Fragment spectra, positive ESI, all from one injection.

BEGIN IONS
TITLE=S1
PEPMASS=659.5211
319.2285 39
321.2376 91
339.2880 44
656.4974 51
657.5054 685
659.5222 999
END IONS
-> Ion formula C39H72NaO6+; adduct and structure open. tR 663 s.

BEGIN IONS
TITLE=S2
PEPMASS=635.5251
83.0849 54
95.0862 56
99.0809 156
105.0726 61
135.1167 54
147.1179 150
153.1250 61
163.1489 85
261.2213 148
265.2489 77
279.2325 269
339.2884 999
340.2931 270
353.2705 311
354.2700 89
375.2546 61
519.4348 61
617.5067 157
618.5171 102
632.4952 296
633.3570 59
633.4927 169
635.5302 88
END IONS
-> Ion formula probably C39H71O6+. tR 671 s.
Fragment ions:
  617.5067 = C39H69O5+ (loss of H2O)
  519.4348 = C33H59O4+
  353.2705 = C21H37O4+
  339.2884 = C21H39O3+
  279.2325 = C18H31O2+
  261.2213 = C18H29O+
  163.1489 = C12H19+
  135.1167 = C10H15+
  99.0809 = C6H11O+
  95.0862 = C7H11+
  83.0849 = C6H11+

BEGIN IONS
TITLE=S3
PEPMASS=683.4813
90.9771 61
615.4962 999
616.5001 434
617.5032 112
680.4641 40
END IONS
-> Ranked ion formulas (unconfirmed): C39H72O5PS+ (92% of fragment height). tR 717 s.

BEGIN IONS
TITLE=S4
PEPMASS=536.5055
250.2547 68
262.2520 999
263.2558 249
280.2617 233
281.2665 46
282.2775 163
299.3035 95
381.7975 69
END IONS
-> Tentatively the lipid Cer 34:2;O2 (C34H65NO3, [M+H]+). (p = 0.54). tR 662 s.
Fragment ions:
  282.2775 = C18H36NO+
  280.2617 = C18H34NO+
  262.2520 = C18H32N+

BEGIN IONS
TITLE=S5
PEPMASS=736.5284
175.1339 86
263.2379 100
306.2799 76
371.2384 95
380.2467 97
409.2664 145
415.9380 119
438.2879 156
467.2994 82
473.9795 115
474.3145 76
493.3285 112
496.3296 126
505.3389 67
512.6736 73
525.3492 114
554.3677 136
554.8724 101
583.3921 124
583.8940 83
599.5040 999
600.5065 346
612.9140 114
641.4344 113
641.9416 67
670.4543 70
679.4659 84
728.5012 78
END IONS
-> Ion formula probably C42H75NO7P+. (p = 0.67). tR 702 s.
Fragment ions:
  679.4659 = C39H68O7P+ (loss of C3H7N)
  670.4543 = C40H65NO5P+ (loss of C2H10O2)
  641.4344 = C39H62O5P+ (loss of C3H13NO2)
  599.5040 = C39H67O4+
  493.3285 = C25H50O7P+
  474.3145 = C28H45NO3P+
  409.2664 = C20H42O6P+
  306.2799 = C20H36NO+
  263.2379 = C18H31O+

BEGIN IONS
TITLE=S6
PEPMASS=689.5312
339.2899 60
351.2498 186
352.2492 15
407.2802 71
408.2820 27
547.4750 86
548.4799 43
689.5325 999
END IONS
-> Ion formula probably C40H74NaO7+. tR 655 s.
Fragment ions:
  689.5325 = C40H74NaO7+ precursor
  547.4750 = C35H63O4+
  407.2802 = C24H39O5+
  339.2899 = C21H39O3+

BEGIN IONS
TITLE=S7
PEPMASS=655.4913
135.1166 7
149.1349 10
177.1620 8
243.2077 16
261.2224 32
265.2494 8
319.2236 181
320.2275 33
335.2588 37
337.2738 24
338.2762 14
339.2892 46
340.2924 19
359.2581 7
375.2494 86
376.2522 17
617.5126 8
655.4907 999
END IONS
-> Ion formula probably C39H68NaO6+. tR 648 s.
Fragment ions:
  655.4907 = C39H68NaO6+ precursor
  359.2581 = C23H35O3+
  339.2892 = C21H39O3+
  337.2738 = C21H37O3+
  335.2588 = C21H35O3+
  261.2224 = C18H29O+
  135.1166 = C10H15+

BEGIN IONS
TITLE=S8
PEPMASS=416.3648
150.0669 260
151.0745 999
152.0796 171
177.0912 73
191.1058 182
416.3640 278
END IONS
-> Ranked ion formulas (unconfirmed): C26H46N3O+ (66% of fragment height). tR 651 s.

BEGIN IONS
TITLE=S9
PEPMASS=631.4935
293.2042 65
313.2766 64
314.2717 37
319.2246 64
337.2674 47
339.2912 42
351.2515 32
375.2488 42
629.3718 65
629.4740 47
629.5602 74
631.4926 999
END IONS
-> Ion formula probably C39H67O6+. tR 664 s.

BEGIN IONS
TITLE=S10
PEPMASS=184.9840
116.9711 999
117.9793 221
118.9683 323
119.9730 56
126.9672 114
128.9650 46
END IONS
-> Likely inorganic or metal-containing ion. (p = 0.80). tR 746 s.

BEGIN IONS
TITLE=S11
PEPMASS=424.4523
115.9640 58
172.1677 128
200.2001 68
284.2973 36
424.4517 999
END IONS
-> Ion formula probably C28H58NO+. (p = 0.55). tR 686 s.
Fragment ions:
  424.4517 = C28H58NO+ precursor
  200.2001 = C12H26NO+
  172.1677 = C10H22NO+
Candidates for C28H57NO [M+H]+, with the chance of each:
  N-octadecyldecanamide, CCCCCCCCCCCCCCCCCCNC(=O)CCCCCCCCC (0.36)
  N-decyl-16-methylheptadecanamide, CCCCCCCCCCNC(=O)CCCCCCCCCCCCCCC(C)C (0.06)
  N-hexadecyldodecanamide, CCCCCCCCCCCCCCCCNC(=O)CCCCCCCCCCC (0.03)
  not listed (0.55)

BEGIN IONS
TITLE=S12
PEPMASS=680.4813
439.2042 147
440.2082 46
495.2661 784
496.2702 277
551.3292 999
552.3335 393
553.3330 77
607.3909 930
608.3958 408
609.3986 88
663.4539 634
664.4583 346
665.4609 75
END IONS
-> [M+NH4]+ of C42H63O4P, probably Tris(2,4-di-tert-butylphenyl)phosphate, CC(C)(C)c1ccc(OP(=O)(Oc2ccc(C(C)(C)C)cc2C(C)(C)C)Oc2ccc(C(C)(C)C)cc2C(C)(C)C)c(C(C)(C)C)c1. (p = 0.80). tR 708 s.
Fragment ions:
  663.4539 = C42H64O4P+ (loss of NH3)
  607.3909 = C38H56O4P+ (loss of C4H11N)
  551.3292 = C34H48O4P+
  495.2661 = C30H40O4P+
  439.2042 = C26H32O4P+
Candidates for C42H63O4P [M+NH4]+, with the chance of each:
  Tris(2,4-di-tert-butylphenyl)phosphate, CC(C)(C)c1ccc(OP(=O)(Oc2ccc(C(C)(C)C)cc2C(C)(C)C)Oc2ccc(C(C)(C)C)cc2C(C)(C)C)c(C(C)(C)C)c1 (0.80)
  not listed (0.20)

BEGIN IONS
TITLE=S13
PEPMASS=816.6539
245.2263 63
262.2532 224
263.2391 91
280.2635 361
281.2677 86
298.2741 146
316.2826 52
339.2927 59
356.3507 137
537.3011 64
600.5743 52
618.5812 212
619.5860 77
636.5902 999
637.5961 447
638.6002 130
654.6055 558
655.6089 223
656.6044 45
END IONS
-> Tentatively the lipid HexCer 40:1;O4 (C46H89NO10, [M+H]+). (p = 0.67). tR 683 s.
Fragment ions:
  654.6055 = C40H80NO5+
  636.5902 = C40H78NO4+
  618.5812 = C40H76NO3+
  356.3507 = C22H46NO2+
  316.2826 = C18H38NO3+
  298.2741 = C18H36NO2+
  280.2635 = C18H34NO+
  262.2532 = C18H32N+
  245.2263 = C18H29+

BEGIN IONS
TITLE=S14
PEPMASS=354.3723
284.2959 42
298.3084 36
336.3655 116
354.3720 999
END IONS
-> Ion formula C23H48NO+; adduct and structure open. tR 658 s.

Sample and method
Source given for the study: food metagenome
Instrument: maXis
Preparation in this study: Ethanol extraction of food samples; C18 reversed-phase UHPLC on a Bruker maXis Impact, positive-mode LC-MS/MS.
This injection: material: Honey almond butter; extract: ethanol; method: C18 RP-UHPLC, positive mode, maXis Impact; food group: Almond_butter
Data set: GFOP - Food - Plate15 grain
Accession: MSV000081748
